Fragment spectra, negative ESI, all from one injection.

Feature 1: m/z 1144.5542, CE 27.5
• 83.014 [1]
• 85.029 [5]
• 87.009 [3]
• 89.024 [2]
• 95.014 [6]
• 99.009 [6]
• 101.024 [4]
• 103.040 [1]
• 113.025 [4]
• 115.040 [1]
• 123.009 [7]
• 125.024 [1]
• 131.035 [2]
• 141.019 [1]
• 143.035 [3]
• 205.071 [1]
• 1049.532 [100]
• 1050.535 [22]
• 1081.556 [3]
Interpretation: By mass alone: 99.009 C4H3O3-, 95.014 C5H3O2-.

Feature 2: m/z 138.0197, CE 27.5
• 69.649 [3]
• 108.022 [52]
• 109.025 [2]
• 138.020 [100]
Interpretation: C6H4NO3-; most likely C6H5NO3 as [M-H]-. No structure assigned.

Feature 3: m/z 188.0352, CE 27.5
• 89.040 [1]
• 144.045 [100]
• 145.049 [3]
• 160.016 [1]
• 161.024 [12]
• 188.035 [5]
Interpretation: Neutral losses: HCN to 161.024, CO2 to 144.045. Ranked ion formulas (unconfirmed): C10H6NO3-, score 0.83. If right, neutral C10H7NO3, [M-H]-. Assuming C10H6NO3-: fragment formulas: 161.024 C9H5O3-, 144.045 C9H6NO-.

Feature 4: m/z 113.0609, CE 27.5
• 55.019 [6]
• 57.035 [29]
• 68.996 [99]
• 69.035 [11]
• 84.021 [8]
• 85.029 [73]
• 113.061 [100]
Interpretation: C6H9O2-; most likely C6H10O2 as [M-H]-. No structure assigned.
Annotated peaks: 55.019 C3H3O- (C3H6O lost) | 57.035 C3H5O- (C3H4O lost) | 69.035 C4H5O- (C2H4O lost) | 85.029 C4H5O2- (C2H4 lost) | 113.061 precursor
Chance of each structure for C6H10O2 [M-H]-: Ethyl methacrylate, C=C(C)C(=O)OCC: 0.44 | Ethyl crotonate, CC=CC(=O)OCC: 0.10 | 2-Hexenoic acid, CCCC=CC(=O)O: 0.09 | 3-ethoxy-2-methylprop-2-enal, CCOC=C(C)C=O: 0.07 | none of these: 0.30

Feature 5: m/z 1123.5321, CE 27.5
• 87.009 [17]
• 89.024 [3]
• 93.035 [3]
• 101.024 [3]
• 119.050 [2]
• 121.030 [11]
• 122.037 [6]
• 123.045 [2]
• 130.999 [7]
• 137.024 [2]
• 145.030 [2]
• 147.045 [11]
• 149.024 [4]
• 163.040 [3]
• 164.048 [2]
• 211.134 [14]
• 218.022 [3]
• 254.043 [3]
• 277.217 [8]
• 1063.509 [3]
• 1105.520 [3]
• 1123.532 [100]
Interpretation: By mass alone: 123.045 C7H7O2-, 101.024 C4H5O3-, 93.035 C6H5O-, 89.024 C3H5O3-, 87.009 C3H3O3-.

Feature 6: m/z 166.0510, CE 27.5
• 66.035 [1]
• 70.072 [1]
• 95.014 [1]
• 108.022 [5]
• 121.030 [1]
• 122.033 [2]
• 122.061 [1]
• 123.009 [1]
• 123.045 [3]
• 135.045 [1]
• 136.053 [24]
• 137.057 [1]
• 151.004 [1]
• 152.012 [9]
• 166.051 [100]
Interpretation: C8H8NO3-; most likely C8H9NO3 as [M-H]-. No structure assigned.

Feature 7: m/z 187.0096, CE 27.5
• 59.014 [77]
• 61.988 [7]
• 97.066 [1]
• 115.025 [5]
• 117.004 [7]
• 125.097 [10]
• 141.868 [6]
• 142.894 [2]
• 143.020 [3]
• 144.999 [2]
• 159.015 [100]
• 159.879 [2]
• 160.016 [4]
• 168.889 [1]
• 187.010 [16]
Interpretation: Neutral losses: CO to 159.015.

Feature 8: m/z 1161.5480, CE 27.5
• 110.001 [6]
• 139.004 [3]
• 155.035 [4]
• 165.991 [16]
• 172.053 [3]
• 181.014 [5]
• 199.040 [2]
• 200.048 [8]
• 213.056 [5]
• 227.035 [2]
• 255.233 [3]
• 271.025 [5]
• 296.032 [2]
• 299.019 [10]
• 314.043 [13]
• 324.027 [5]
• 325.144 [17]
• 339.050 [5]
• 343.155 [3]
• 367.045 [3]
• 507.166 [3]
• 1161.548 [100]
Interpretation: Not annotated.

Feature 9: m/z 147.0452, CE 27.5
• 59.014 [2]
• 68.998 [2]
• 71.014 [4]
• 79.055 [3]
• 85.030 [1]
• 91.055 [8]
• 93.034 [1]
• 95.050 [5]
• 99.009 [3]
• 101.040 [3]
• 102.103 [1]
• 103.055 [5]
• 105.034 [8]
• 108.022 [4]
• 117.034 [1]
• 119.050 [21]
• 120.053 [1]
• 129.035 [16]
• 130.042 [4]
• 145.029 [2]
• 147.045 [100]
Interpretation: Best ion formula, uncertain: C9H7O2-. The call may need more than this one scan.
Annotated peaks: 59.014 C2H3O2- (C7H4 lost) | 68.998 C3HO2- (C6H6 lost) | 71.014 C3H3O2- (C6H4 lost) | 91.055 C7H7- (C2O2 lost) | 93.034 C6H5O- (C3H2O lost) | 101.040 C8H5- (CH2O2 lost) | 103.055 C8H7- (CO2 lost) | 105.034 C7H5O- (C2H2O lost) | 108.022 C6H4O2-• | 117.034 C8H5O- (CH2O lost) | 119.050 C8H7O- (CO lost) | 129.035 C9H5O- (H2O lost) | 130.042 C9H6O-• | 147.045 precursor

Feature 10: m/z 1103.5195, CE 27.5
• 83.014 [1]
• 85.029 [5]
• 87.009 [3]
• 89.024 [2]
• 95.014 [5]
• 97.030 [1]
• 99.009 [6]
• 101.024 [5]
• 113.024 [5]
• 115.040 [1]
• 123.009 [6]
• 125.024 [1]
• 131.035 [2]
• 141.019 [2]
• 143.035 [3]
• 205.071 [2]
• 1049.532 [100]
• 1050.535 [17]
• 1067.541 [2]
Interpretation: Likely Soyasaponin bg, CC1=C(O)C(=O)CC(OC2CC(C)(C)CC3C4=CCC5C6(C)CCC(OC7OC(C(=O)O)C(O)C(O)C7OC7OC(CO)C(O)C(O)C7OC7OC(C)C(O)C(O)C7O)C(C)(CO)C6CCC5(C)C4(C)CCC23C)O1 or a close isomer (C54H84O21, [M+Cl]-).
Annotated peaks: 85.029 C4H5O2- | 95.014 C5H3O2- | 99.009 C4H3O3- | 101.024 C4H5O3- | 113.024 C5H5O3- | 1049.532 C54H81O20- (H3ClO lost)
Chance of each structure for C54H84O21 [M+Cl]-: Soyasaponin bg, CC1=C(O)C(=O)CC(OC2CC(C)(C)CC3C4=CCC5C6(C)CCC(OC7OC(C(=O)O)C(O)C(O)C7OC7OC(CO)C(O)C(O)C7OC7OC(C)C(O)C(O)C7O)C(C)(CO)C6CCC5(C)C4(C)CCC23C)O1: 0.77 | none of these: 0.23

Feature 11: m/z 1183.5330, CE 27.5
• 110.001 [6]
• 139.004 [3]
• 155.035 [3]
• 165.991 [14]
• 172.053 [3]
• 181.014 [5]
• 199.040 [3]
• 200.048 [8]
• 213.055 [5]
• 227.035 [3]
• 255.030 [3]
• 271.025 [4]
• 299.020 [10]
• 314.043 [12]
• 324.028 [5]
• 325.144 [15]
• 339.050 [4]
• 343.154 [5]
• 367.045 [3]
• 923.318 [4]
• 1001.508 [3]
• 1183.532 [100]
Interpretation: Unknown.

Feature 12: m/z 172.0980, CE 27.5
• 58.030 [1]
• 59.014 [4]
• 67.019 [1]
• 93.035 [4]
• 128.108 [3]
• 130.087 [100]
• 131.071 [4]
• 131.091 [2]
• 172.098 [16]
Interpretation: [M-H]- of C8H15NO3; a weak lead is N-acetyl-l-leucine, CC(=O)NC(CC(C)C)C(=O)O or something close to it. Likely class: Carboxylic acids and derivatives.
Annotated peaks: 130.087 C6H12NO2- (C2H2O lost) | 172.098 precursor
Chance of each structure for C8H15NO3 [M-H]-: N-acetyl-l-leucine, CC(=O)NC(CC(C)C)C(=O)O: 0.52 | N-Acetyl-allo-isoleucine, CCC(C)C(NC(C)=O)C(=O)O: 0.19 | none of these: 0.29

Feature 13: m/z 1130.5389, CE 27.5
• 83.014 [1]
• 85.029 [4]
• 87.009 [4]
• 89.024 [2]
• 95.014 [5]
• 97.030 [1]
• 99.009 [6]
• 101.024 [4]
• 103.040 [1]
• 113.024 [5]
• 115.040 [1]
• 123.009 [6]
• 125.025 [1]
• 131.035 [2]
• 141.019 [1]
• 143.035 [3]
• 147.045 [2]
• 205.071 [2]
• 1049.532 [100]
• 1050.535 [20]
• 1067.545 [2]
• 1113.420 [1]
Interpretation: By mass alone: 113.024 C5H5O3-, 99.009 C4H3O3-, 95.014 C5H3O2-.

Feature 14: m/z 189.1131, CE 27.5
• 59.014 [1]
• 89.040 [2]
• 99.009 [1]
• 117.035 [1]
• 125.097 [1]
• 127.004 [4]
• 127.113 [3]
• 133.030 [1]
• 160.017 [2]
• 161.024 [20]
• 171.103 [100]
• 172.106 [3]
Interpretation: C9H17O4-; most likely C9H18O4 as [M-H]-. No structure assigned.
Annotated peaks: 171.103 C9H15O3- (H2O lost)

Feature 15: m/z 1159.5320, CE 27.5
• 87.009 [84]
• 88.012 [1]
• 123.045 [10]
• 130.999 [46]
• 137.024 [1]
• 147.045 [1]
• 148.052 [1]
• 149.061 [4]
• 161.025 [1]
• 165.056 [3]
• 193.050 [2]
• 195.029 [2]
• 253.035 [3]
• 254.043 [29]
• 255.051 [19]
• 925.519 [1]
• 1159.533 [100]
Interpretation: By mass alone: 123.045 C7H7O2-, 87.009 C3H3O3-.

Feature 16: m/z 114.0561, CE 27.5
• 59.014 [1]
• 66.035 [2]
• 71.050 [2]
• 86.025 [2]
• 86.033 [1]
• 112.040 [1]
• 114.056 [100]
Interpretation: C5H8NO2-; most likely C5H9NO2 as [M-H]-. No structure assigned.
Annotated peaks: 59.014 C2H3O2- (C3H5N lost) | 66.035 C4H4N- (CH4O2 lost) | 71.050 C4H7O- (HNCO lost) | 86.025 C3H4NO2- (C2H4 lost) | 114.056 precursor
Chance of each structure for C5H9NO2 [M-H]-: Proline, O=C(O)C1CCCN1: 0.05 | 3-methyl-2-oxobutanamide, CC(C)C(=O)C(N)=O: 0.03 | CC1(C)C(=O)NC1O (in silico): 0.03 | none of these: 0.89

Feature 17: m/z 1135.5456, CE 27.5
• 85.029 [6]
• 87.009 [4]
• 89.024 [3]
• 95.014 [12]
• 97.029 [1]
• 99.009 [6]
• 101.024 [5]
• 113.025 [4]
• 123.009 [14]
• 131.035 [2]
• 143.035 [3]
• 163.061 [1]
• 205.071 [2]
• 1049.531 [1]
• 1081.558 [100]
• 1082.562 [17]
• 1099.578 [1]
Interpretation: By mass alone: 99.009 C4H3O3-, 95.014 C5H3O2-, 85.029 C4H5O2-.

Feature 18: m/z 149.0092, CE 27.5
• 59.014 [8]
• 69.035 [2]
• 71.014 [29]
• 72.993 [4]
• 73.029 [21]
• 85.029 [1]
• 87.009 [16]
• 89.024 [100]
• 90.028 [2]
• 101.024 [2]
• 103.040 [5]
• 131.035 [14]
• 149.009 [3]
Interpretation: [M-H]- of C4H6O6, probably Tartaric acid, O=C(O)C(O)C(O)C(=O)O. Likely class: Organooxygen compounds.
Annotated peaks: 59.014 C2H3O2- acetate or sugar cross-ring ion | 71.014 C3H3O2- (CH2O4 lost) | 87.009 C3H3O3- (CH2O3 lost) | 149.009 precursor
Chance of each structure for C4H6O6 [M-H]-: Tartaric acid, O=C(O)C(O)C(O)C(=O)O: 0.87 | none of these: 0.13

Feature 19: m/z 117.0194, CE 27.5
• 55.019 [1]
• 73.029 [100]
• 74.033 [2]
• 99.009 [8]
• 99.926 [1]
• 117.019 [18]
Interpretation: [M-H]- of C4H6O4, probably Succinic acid, O=C(O)CCC(=O)O.
Annotated peaks: 73.029 C3H5O2- (CO2 lost) | 99.009 C4H3O3- (H2O lost) | 117.019 precursor
Chance of each structure for C4H6O4 [M-H]-: Succinic acid, O=C(O)CCC(=O)O: 0.72 | none of these: 0.28

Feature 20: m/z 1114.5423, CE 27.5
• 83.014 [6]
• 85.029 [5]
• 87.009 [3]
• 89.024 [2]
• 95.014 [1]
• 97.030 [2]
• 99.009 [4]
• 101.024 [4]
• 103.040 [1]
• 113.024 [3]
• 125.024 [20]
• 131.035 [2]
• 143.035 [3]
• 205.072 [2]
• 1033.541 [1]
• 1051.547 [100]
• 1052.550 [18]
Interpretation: By mass alone: 125.024 C6H5O3-, 85.029 C4H5O2-, 83.014 C4H3O2-.

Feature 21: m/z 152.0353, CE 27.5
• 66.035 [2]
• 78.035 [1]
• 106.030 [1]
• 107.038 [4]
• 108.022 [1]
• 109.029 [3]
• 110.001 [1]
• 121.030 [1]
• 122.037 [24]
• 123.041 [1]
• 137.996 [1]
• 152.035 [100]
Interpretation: Composition C7H6NO3-; not identified further.

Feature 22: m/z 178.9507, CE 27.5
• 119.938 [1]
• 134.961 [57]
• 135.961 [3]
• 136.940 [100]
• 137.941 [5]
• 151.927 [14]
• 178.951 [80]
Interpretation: Reads as inorganic or metal-containing ion.
